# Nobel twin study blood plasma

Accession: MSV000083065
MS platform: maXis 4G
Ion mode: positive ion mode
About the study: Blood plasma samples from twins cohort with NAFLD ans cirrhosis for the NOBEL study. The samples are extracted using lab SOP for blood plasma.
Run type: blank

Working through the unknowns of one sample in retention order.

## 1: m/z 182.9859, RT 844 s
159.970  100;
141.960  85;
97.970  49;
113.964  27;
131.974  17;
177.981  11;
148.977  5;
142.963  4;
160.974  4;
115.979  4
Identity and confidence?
Likely inorganic or metal-containing ion. (p = 0.80)

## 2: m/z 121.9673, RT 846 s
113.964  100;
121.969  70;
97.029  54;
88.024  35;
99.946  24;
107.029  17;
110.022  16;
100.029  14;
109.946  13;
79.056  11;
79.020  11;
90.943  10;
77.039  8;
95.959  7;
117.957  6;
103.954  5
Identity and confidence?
Likely inorganic or metal-containing ion. A better scan would help confirm this. (p = 0.78)

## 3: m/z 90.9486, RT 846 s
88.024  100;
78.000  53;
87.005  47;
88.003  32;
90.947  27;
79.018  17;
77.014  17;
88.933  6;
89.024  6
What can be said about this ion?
Formula: undetermined. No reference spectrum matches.

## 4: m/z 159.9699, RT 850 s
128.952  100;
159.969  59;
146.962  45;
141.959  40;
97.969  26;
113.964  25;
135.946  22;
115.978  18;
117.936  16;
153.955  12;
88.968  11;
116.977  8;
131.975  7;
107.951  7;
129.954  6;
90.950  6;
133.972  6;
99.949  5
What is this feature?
Likely inorganic or metal-containing ion. (p = 0.80)

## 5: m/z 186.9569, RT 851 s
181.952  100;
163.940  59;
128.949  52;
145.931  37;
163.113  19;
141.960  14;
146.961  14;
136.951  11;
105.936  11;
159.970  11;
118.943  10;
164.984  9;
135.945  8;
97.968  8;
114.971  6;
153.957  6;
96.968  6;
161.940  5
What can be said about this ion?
Likely inorganic or metal-containing ion. (p = 0.80)

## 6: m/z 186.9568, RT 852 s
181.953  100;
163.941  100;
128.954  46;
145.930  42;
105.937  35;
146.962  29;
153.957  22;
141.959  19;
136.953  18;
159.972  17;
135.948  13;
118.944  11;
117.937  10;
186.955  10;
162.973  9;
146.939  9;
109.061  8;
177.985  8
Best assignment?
Likely inorganic or metal-containing ion. (p = 0.80)

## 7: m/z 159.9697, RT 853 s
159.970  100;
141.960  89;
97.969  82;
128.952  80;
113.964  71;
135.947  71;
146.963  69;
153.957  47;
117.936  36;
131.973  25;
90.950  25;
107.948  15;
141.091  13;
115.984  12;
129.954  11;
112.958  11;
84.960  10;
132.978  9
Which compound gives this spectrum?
Likely inorganic or metal-containing ion. (p = 0.80)

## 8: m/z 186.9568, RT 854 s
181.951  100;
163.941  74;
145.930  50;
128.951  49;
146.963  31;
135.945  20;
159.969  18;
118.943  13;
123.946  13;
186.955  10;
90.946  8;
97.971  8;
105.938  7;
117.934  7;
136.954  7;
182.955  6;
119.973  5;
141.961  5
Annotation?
Likely inorganic or metal-containing ion. (p = 0.80)

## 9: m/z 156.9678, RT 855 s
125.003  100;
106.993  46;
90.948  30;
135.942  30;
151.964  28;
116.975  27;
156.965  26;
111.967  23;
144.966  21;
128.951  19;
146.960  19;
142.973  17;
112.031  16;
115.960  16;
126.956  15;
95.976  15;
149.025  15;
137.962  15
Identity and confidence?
Likely inorganic or metal-containing ion. (p = 0.65)

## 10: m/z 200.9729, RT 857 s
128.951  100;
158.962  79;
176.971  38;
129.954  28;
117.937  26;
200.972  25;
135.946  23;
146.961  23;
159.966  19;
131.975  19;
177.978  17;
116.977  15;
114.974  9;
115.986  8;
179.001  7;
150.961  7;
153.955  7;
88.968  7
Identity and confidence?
Likely inorganic or metal-containing ion. (p = 0.80)

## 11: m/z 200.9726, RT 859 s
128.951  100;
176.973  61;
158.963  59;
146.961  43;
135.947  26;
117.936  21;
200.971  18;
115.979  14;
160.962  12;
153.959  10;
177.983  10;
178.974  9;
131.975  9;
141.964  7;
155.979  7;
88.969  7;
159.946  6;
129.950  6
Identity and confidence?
Likely inorganic or metal-containing ion. (p = 0.80)

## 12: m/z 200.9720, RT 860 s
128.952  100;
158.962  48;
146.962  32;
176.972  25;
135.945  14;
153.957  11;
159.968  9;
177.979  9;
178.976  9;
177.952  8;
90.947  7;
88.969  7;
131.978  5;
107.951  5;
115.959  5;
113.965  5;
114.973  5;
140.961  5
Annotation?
Likely inorganic or metal-containing ion. (p = 0.80)

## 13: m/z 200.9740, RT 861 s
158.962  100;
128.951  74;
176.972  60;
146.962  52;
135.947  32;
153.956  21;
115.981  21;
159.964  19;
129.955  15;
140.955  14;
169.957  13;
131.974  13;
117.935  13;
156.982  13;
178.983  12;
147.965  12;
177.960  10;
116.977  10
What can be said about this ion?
Likely inorganic or metal-containing ion. (p = 0.80)

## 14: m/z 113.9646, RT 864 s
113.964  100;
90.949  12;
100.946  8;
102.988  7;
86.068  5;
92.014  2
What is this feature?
Likely inorganic or metal-containing ion. (p = 0.65)

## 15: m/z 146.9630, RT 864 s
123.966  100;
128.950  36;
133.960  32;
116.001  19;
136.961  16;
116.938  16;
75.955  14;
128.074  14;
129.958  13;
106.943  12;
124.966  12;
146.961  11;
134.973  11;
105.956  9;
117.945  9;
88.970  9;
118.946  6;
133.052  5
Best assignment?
Likely inorganic or metal-containing ion. (p = 0.65)

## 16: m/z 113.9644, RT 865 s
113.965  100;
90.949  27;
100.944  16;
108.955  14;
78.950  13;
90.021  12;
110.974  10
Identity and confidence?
Reads as iron adduct ion (FeC2H4NO+). (p = 0.96)

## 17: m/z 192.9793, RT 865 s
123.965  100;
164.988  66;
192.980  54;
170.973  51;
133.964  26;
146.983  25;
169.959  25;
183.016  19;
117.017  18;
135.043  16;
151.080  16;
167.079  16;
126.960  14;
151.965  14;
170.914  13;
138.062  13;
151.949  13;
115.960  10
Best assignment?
Likely inorganic or metal-containing ion. (p = 0.65)

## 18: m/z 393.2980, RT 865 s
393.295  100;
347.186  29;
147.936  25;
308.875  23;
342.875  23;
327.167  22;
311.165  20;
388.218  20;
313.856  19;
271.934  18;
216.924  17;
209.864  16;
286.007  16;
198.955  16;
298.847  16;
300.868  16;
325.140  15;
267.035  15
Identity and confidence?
Ion formula probably C22H42NaO4+. Another ion of the same compound would help confirm this. Much of the strong signal is not assigned to this ion.

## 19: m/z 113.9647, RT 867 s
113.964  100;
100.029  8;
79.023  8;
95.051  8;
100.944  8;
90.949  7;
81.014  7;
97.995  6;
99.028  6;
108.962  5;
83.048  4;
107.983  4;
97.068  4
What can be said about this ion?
Reads as iron adduct ion (FeC2H4NO+). A better scan would help confirm this. (p = 0.94)

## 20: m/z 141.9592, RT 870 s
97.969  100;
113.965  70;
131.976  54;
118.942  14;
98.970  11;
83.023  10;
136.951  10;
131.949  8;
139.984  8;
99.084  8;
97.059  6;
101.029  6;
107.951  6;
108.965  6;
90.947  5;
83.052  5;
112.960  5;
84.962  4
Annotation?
Likely inorganic or metal-containing ion. (p = 0.80)

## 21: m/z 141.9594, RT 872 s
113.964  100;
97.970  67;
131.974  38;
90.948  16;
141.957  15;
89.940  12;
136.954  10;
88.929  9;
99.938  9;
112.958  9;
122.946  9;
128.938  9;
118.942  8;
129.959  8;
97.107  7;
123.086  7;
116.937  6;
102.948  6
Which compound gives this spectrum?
Likely inorganic or metal-containing ion. (p = 0.80)

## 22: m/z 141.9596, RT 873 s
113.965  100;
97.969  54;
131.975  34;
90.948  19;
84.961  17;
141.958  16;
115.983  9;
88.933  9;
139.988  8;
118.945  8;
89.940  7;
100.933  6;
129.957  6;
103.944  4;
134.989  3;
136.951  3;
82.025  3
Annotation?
Likely inorganic or metal-containing ion. (p = 0.80)

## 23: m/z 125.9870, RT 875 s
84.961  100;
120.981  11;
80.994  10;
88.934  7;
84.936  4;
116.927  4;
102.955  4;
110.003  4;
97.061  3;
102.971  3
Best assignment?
Likely inorganic or metal-containing ion. (p = 0.80)

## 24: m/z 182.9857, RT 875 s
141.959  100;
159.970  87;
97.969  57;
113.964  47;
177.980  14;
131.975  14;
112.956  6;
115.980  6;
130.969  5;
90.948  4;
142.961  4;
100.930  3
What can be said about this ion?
Likely inorganic or metal-containing ion. (p = 0.80)

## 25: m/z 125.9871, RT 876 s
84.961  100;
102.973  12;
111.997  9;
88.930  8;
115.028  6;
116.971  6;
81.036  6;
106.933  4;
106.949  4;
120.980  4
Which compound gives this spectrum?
Reads as calcium adduct ion (CaC3H4NO2+). (p = 0.65)
